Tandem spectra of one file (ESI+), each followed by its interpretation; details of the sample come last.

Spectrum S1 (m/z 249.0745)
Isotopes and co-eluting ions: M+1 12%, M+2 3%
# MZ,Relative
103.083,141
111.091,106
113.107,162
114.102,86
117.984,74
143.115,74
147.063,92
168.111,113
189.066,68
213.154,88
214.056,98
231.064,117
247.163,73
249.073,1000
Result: Neutral losses: H2O to 231.064. Fragments with one fitting formula: 114.102 C5H12N3+, 111.091 C6H11N2+. Retention 363 s. Energy setting: 17.

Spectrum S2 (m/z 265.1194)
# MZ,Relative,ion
108.994,23,C2H5O3S+
109.076,71,C6H9N2+
111.088,50,
113.105,37,
115.086,34,C5H11N2O+
121.030,51,C4H9O2S+
135.009,68,C4H7O3S+
141.100,48,C7H13N2O+
145.095,36,C6H13N2O2+
153.019,35,C4H9O4S+
164.929,25,
229.097,62,
230.101,32,
265.120,1000,C10H21N2O4S+ precursor
Result: Ion formula probably C10H21N2O4S+. Another ion of the same compound would help confirm this. (p = 0.84). Retention 363 s. Energy setting: 19.

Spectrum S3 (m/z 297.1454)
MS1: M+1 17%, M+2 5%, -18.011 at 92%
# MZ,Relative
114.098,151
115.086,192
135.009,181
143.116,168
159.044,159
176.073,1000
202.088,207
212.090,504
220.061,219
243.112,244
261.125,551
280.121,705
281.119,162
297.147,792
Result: Neutral losses: 2 H2O to 261.125. Fragments with one fitting formula: 143.116 C7H15N2O+, 115.086 C5H11N2O+. Retention 366 s. Energy setting: 21.

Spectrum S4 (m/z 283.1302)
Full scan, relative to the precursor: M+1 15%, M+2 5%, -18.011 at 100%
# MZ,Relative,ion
100.074,272,C5H10NO+
101.071,241,
102.054,216,C4H8NO2+
111.090,243,C6H11N2+
127.085,359,C6H11N2O+
128.069,293,C6H10NO2+
135.010,251,C4H7O3S+
141.102,260,C7H13N2O+
164.929,304,
176.072,379,C7H14NO2S+
229.098,412,C10H17N2O2S+
238.110,278,
247.110,1000,C10H19N2O3S+
266.105,262,
Result: Likely formula C10H22N2O5S ([M+H]+, ion C10H23N2O5S+). (p = 0.71). Retention 366 s. Energy setting: 20.

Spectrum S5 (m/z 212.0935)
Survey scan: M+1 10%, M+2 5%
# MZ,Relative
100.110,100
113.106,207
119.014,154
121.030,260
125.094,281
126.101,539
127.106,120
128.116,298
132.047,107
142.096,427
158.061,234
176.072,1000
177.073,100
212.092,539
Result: Neutral losses: 2 H2O to 176.072, 3 H2O to 158.061, C3H9NO2 to 121.030. Fragments with one fitting formula: 126.101 C6H12N3+. Retention 366 s. Energy setting: 14.5.

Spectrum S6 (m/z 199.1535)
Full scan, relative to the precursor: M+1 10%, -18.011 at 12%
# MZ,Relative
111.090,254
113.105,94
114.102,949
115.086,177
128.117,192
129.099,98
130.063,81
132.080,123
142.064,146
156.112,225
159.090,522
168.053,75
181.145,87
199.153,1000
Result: Fragments with one fitting formula: 156.112 C7H14N3O+, 128.117 C6H14N3+, 115.086 C5H11N2O+, 114.102 C5H12N3+, 111.090 C6H11N2+. Retention 367 s. Energy setting: 13.

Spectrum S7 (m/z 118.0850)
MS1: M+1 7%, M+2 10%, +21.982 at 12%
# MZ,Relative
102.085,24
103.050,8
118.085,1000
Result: Ion formula probably C5H12NO2+. A better scan would help confirm this. Retention 367 s. Energy setting: 7.

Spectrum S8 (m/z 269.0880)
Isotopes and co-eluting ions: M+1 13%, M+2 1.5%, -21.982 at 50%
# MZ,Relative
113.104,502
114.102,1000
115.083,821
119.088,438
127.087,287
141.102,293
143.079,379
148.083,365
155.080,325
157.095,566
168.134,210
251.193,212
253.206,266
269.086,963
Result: Ion formula probably C13H14N2NaO3+. Another ion of the same compound would help confirm this. Retention 369 s. Energy setting: 19.

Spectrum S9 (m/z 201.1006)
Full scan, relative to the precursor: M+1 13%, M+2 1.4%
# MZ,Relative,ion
108.042,57,
113.110,123,
114.103,94,
116.082,74,
117.055,76,
120.077,71,
126.075,54,
130.063,96,
132.079,284,C9H10N+
158.083,116,C10H10N2+•
159.090,1000,C10H11N2+
184.075,104,
185.139,68,
201.099,81,C12H13N2O+ precursor
Result: Likely formula C12H12N2O ([M+H]+, ion C12H13N2O+). (p = 0.77). Retention 369 s. Energy setting: 14.

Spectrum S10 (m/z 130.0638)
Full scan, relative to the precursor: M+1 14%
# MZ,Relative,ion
103.032,21,
103.053,165,C8H7+
112.098,24,
113.006,8,
113.107,55,
117.055,94,C8H7N+•
130.064,1000,C9H8N+ precursor
Result: Likely formula C9H7N ([M+H]+, ion C9H8N+). (p = 0.74). Retention 370 s. Energy setting: 8.

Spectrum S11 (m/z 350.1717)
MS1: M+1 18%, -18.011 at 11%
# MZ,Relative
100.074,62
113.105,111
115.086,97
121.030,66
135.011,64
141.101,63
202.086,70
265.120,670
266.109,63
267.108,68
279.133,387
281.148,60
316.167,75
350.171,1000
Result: Probably not a sample metabolite as such: iron adduct ion, FeC15H34O5+. (p = 0.57). Retention 373 s. Energy setting: 26.

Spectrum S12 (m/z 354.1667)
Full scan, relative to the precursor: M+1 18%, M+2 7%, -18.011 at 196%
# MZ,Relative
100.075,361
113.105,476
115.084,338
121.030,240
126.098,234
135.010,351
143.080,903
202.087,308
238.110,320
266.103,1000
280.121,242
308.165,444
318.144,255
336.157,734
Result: Neutral losses: H2O to 336.157. Fragments with one fitting formula: 143.080 C6H11N2O2+, 100.075 C5H10NO+. Retention 373 s. Energy setting: 26.

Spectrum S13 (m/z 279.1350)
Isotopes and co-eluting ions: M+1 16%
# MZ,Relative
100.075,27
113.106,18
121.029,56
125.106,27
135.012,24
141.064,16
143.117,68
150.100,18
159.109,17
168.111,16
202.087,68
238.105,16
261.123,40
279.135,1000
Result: Fragments with one fitting formula: 143.117 C7H15N2O+, 125.106 C7H13N2+, 100.075 C5H10NO+. Retention 376 s. Energy setting: 20.

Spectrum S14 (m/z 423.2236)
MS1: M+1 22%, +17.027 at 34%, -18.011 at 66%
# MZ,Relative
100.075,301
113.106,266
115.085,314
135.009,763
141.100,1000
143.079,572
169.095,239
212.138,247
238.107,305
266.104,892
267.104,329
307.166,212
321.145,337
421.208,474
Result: Fragments with one fitting formula: 115.085 C5H11N2O+, 113.106 C6H13N2+, 100.075 C5H10NO+. Retention 379 s. Energy setting: 31.

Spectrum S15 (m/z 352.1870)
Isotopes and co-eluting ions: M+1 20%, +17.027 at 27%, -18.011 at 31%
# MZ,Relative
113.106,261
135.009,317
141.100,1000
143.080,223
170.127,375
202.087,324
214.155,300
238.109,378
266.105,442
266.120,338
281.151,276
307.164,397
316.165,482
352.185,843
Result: Neutral losses: 2 H2O to 316.165. Fragments with one fitting formula: 170.127 C8H16N3O+, 143.080 C6H11N2O2+, 113.106 C6H13N2+. Retention 379 s. Energy setting: 26.

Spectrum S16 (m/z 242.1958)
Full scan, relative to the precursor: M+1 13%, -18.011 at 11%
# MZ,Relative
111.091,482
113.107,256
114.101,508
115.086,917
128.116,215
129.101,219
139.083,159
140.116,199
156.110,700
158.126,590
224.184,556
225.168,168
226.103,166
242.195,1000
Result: Neutral losses: H2O to 224.184. Fragments with one fitting formula: 140.116 C7H14N3+, 129.101 C6H13N2O+, 115.086 C5H11N2O+, 114.101 C5H12N3+, 113.107 C6H13N2+, 111.091 C6H11N2+. Retention 380 s. Energy setting: 17.

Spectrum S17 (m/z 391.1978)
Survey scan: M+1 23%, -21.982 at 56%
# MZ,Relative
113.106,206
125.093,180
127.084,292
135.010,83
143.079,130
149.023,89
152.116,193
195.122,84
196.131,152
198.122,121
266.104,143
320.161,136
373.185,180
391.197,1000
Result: Fragments with one fitting formula: 152.116 C8H14N3+, 113.106 C6H13N2+. Retention 380 s. Energy setting: 29.

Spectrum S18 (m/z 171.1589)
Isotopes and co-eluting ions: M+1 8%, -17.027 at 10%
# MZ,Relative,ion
100.074,383,
111.091,390,C6H11N2+
113.105,96,C6H13N2+
114.087,49,
126.122,97,
127.108,65,
127.120,52,
128.116,47,C6H14N3+
129.100,85,
141.124,82,
153.102,47,
154.136,39,
155.117,36,
171.158,1000,C8H19N4+ precursor
Result: Ion formula probably C8H19N4+. This spectrum alone may not be enough to confirm it. (p = 0.61). Retention 380 s. Energy setting: 11.

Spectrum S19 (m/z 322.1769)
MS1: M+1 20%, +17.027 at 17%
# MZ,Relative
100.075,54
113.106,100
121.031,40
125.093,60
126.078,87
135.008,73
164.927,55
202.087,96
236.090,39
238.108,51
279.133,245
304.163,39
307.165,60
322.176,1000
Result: Fragments with one fitting formula: 113.106 C6H13N2+, 100.075 C5H10NO+. Retention 380 s. Energy setting: 23.

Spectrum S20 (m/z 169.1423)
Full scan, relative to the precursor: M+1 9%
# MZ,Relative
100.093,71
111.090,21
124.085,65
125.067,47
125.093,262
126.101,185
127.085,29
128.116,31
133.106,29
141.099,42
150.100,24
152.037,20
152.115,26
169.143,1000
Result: Neutral losses: NH3 to 152.115, C2H7N to 124.085. Fragments with one fitting formula: 126.101 C6H12N3+. Retention 383 s. Energy setting: 11.

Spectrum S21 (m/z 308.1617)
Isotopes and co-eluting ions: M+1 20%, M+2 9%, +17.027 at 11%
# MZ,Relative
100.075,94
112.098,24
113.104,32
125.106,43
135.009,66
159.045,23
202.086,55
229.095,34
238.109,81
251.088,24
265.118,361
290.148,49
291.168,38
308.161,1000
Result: Fragments with one fitting formula: 125.106 C7H13N2+, 100.075 C5H10NO+. Retention 383 s. Energy setting: 22.

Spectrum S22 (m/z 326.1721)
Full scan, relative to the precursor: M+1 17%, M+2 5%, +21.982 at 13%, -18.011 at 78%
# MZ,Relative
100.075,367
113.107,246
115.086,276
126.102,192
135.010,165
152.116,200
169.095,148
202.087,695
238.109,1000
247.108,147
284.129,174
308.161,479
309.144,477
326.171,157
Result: Neutral losses: NH3 to 309.144, H2O to 308.161. Fragments with one fitting formula: 100.075 C5H10NO+. Ranked ion formulas (unconfirmed): C12H28N3O5S+, score 0.09. Retention 383 s. Energy setting: 24.

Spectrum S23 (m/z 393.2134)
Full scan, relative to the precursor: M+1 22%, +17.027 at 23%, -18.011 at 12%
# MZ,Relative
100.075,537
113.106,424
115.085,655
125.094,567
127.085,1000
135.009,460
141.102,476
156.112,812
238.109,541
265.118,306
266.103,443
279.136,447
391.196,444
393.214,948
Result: Fragments with one fitting formula: 156.112 C7H14N3O+, 113.106 C6H13N2+, 100.075 C5H10NO+. Retention 383 s. Energy setting: 29.

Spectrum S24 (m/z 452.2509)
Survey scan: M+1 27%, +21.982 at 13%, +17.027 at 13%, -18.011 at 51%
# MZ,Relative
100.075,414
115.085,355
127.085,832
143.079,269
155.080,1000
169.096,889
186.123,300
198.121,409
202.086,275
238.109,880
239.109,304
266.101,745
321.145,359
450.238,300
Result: Fragments with one fitting formula: 169.096 C8H13N2O2+, 155.080 C7H11N2O2+, 115.085 C5H11N2O+, 100.075 C5H10NO+. Retention 386 s. Energy setting: 34.

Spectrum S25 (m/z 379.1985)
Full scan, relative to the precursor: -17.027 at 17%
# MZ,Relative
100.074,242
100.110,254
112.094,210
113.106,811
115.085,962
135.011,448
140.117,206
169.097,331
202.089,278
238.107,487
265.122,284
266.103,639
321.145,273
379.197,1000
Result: Fragments with one fitting formula: 140.117 C7H14N3+, 115.085 C5H11N2O+, 113.106 C6H13N2+, 100.074 C5H10NO+. Retention 386 s. Energy setting: 28.

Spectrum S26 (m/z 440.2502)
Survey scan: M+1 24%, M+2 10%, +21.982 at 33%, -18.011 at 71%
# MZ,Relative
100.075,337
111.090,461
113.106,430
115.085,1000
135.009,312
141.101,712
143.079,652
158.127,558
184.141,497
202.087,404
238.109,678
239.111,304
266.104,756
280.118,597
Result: Fragments with one fitting formula: 141.101 C7H13N2O+, 113.106 C6H13N2+, 111.090 C6H11N2+. Retention 390 s. Energy setting: 33.

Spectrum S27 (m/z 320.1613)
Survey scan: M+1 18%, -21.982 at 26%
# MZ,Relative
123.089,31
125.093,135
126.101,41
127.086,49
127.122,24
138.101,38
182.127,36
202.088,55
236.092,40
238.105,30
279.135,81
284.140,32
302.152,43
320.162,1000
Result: Neutral losses: 2 H2O to 284.140. Fragments with one fitting formula: 138.101 C7H12N3+, 127.122 C7H15N2+, 127.086 C6H11N2O+. Retention 392 s. Energy setting: 23.

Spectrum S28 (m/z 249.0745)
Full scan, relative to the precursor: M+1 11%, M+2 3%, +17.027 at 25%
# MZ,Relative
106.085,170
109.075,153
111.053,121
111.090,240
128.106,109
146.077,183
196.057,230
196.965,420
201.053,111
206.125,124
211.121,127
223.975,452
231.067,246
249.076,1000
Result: Fragments with one fitting formula: 109.075 C6H9N2+, 106.085 C4H12NO2+. Retention 393 s. Energy setting: 17.

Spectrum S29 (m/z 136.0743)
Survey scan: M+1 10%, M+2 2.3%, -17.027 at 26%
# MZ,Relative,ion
104.998,19,
107.013,16,
107.048,109,C7H7O+
108.042,14,
109.062,62,
109.076,32,
118.065,29,C8H8N+
118.978,15,
119.007,14,
119.048,325,C8H7O+
136.073,1000,C8H10NO+ precursor
Result: Ion formula probably C8H10NO+. A better scan would help confirm this. (p = 0.83). Retention 396 s. Energy setting: 8.

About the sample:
Organism: Homo sapiens
MS platform: Agilent 6550 QTOF
Method: HILIC positive mode
Material: follicular fluid
Sample: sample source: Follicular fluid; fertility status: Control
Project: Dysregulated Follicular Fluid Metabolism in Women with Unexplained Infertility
